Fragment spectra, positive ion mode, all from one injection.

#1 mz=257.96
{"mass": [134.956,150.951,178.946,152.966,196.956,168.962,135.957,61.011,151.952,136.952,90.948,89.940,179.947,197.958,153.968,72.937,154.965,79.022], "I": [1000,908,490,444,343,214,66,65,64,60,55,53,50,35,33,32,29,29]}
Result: Likely inorganic or metal-containing ion. Observed at 53 s.

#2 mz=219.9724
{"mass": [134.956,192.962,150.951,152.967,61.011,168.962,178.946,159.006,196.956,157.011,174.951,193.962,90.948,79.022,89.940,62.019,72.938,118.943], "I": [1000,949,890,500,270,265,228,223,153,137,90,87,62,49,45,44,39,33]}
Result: Likely inorganic or metal-containing ion. Observed at 54 s.

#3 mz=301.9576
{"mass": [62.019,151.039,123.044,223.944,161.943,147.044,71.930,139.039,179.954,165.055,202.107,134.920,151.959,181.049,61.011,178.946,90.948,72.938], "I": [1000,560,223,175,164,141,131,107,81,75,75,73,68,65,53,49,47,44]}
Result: Likely inorganic or metal-containing ion. Observed at 54 s.

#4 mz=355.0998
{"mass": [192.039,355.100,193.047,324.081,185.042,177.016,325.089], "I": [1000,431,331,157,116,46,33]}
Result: Unknown. Observed at 56 s.

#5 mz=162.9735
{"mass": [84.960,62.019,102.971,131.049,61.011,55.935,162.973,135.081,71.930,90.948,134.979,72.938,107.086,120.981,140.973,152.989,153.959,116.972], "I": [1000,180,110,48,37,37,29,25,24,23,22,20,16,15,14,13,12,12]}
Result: Likely inorganic or metal-containing ion. Observed at 56 s.

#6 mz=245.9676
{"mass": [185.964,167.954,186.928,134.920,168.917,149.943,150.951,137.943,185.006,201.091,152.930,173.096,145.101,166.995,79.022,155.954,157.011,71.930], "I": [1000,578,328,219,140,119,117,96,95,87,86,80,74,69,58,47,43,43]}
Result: Likely inorganic or metal-containing ion. Observed at 56 s.

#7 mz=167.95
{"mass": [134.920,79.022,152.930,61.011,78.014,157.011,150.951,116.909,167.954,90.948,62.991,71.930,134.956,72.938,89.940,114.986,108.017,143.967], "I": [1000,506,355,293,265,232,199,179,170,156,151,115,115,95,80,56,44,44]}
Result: Likely inorganic or metal-containing ion. Observed at 56 s.

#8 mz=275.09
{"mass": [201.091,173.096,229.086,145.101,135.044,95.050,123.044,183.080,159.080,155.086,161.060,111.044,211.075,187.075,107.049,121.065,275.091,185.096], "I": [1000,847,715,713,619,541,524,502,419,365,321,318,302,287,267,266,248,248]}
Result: Small ions: 155.086 C12H11+, 123.044 C7H7O2+, 121.065 C8H9O+, 111.044 C6H7O2+, 107.049 C7H7O+, 95.050 C6H7O+. Observed at 56 s.

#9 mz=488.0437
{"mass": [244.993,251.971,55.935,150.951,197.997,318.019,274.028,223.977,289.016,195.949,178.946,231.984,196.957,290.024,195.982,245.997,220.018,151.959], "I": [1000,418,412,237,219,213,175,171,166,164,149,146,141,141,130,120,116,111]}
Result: Probably not a sample metabolite as such: iron adduct ion, FeC18H24O10S+. Observed at 57 s.

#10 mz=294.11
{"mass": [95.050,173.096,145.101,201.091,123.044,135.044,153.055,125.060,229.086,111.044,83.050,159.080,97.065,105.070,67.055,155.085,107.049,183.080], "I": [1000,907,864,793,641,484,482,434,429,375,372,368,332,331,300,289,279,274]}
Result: Small ions: 155.085 C12H11+, 153.055 C8H9O3+, 125.060 C7H9O2+, 123.044 C7H7O2+, 111.044 C6H7O2+, 107.049 C7H7O+, 105.070 C8H9+, 97.065 C6H9O+, 95.050 C6H7O+, 83.050 C5H7O+, 67.055 C5H7+. Observed at 57 s.

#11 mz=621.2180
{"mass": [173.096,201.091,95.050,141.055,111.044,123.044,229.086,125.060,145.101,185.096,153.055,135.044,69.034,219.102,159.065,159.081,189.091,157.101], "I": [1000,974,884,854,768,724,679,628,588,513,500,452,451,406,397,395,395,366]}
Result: Small ions: 159.065 C7H11O4+, 157.101 C12H13+, 153.055 C8H9O3+, 141.055 C7H9O3+, 125.060 C7H9O2+, 123.044 C7H7O2+, 111.044 C6H7O2+, 95.050 C6H7O+, 69.034 C4H5O+. Observed at 57 s.

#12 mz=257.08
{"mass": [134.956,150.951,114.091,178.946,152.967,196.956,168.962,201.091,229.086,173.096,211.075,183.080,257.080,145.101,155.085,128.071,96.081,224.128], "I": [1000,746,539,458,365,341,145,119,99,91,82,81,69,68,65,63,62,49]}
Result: Small ions: 155.085 C12H11+, 128.071 C6H10NO2+, 114.091 C6H12NO+, 96.081 C6H10N+. Observed at 59 s.

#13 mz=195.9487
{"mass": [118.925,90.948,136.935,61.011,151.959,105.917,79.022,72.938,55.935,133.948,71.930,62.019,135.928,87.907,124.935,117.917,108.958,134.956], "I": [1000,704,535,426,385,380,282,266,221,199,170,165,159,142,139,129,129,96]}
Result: Likely inorganic or metal-containing ion. Observed at 59 s.

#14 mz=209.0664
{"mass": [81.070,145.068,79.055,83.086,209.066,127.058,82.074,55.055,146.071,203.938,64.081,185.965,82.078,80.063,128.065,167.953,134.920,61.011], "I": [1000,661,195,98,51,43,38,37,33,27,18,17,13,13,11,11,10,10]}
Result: Unknown. Observed at 60 s.

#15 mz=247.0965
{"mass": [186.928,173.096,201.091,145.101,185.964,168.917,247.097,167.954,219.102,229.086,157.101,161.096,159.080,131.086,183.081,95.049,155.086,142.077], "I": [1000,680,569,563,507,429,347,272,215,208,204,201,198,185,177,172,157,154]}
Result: Small ions: 157.101 C12H13+, 155.086 C12H11+, 131.086 C10H11+, 95.049 C6H7O+. Observed at 60 s.

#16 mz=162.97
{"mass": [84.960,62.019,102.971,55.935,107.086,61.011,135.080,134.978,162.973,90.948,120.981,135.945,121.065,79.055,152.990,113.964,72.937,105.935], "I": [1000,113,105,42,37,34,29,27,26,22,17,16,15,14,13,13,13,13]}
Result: Likely inorganic or metal-containing ion. Observed at 62 s.

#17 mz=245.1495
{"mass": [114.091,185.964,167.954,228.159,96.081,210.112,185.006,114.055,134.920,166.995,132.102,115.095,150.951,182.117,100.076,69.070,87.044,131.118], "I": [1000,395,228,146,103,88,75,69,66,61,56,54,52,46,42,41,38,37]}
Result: Small ions: 132.102 C6H14NO2+, 114.091 C6H12NO+, 114.055 C5H8NO2+, 96.081 C6H10N+. Observed at 62 s.

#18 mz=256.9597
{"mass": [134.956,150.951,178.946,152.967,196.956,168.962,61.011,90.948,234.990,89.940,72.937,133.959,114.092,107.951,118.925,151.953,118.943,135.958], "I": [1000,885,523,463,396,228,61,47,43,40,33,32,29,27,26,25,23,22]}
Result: Likely inorganic or metal-containing ion. Observed at 65 s.

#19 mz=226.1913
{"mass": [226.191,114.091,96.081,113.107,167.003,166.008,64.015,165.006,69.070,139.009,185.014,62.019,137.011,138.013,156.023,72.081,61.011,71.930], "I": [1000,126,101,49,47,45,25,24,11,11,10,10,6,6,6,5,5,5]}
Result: Small ions: 114.091 C6H12NO+, 113.107 C6H13N2+, 96.081 C6H10N+, 69.070 C5H9+. Observed at 65 s.

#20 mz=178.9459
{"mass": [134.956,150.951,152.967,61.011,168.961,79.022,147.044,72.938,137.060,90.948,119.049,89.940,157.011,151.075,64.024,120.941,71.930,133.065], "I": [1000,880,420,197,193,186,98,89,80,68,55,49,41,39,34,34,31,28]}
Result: Likely inorganic or metal-containing ion. Observed at 66 s.

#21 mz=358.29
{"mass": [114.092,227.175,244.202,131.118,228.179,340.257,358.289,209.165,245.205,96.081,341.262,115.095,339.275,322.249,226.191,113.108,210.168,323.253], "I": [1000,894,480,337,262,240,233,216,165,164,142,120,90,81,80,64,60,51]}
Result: Ion C18H37N4O3+, likely [M+H]+ of C18H36N4O3; structure open. The selected precursor is its M+1 isotope peak. Observed at 68 s.

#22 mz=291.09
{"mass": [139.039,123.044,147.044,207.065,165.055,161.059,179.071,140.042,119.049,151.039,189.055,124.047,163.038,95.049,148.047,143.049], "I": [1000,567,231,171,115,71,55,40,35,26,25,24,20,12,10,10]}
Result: Small ions: 139.039 C7H7O3+, 123.044 C7H7O2+. Observed at 68 s.

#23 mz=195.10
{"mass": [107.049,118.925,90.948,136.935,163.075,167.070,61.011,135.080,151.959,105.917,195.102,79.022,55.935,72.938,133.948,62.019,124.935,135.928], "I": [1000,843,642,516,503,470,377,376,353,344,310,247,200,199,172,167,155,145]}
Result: Small ions: 135.080 C9H11O+, 107.049 C7H7O+. Observed at 68 s.

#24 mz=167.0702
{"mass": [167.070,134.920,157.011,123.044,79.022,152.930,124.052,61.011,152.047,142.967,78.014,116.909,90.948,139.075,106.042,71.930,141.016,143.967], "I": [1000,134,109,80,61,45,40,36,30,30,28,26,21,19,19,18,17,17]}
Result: Small ions: 123.044 C7H7O2+. Observed at 70 s.

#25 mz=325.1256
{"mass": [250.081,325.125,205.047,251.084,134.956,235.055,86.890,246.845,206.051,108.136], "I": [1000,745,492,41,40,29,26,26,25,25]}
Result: Unassigned. Observed at 70 s.

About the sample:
Species: Euphorbiaceae
Instrument: Q-Exactive Plus
Study design: A collection of crude ethyl acetate extracts from New Caledonian Euphorbiaceae plant species, profiled by untargeted LC-MS/MS for natural product discovery and molecular networking. Each run is a different plant sample, so there is no designed comparison between conditions.
Preparation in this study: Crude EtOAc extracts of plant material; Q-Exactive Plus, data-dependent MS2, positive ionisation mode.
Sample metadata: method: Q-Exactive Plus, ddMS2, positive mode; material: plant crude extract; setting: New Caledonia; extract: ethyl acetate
Study: New Caledonian Euphorbiaceae part1
